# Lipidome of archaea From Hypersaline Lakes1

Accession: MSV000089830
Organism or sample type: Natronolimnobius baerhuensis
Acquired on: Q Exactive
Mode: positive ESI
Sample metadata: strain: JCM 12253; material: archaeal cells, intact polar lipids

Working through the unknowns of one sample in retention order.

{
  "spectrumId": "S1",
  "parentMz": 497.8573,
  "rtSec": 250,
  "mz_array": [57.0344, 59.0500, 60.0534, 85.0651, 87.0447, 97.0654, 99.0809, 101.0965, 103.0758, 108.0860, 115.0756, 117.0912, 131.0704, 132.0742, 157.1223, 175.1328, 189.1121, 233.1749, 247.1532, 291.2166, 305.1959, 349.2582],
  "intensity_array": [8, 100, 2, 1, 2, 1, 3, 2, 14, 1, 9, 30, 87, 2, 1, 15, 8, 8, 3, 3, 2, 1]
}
Fragments with one fitting formula: 131.0704 C6H11O3+, 117.0912 C6H13O2+, 115.0756 C6H11O2+, 103.0758 C5H11O2+. No confident formula. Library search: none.

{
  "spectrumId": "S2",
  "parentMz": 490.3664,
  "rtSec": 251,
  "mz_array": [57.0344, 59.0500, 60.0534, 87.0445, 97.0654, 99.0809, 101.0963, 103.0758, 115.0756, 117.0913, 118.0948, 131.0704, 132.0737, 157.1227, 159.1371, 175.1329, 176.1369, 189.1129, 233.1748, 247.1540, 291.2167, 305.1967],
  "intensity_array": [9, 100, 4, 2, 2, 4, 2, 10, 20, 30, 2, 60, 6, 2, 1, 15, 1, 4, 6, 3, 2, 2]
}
Fragments with one fitting formula: 131.0704 C6H11O3+, 117.0913 C6H13O2+, 115.0756 C6H11O2+, 103.0758 C5H11O2+. No confident formula. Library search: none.

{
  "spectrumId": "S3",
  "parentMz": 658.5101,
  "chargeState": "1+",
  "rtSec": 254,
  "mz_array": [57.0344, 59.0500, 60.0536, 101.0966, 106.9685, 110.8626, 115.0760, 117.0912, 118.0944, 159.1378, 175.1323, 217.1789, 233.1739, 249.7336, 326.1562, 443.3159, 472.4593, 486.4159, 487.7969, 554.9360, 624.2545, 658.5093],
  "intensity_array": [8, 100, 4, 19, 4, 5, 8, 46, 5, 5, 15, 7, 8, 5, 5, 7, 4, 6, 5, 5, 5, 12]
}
Fragments with one fitting formula: 117.0912 C6H13O2+, 115.0760 C6H11O2+, 101.0966 C6H13O+. No confident formula. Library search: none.
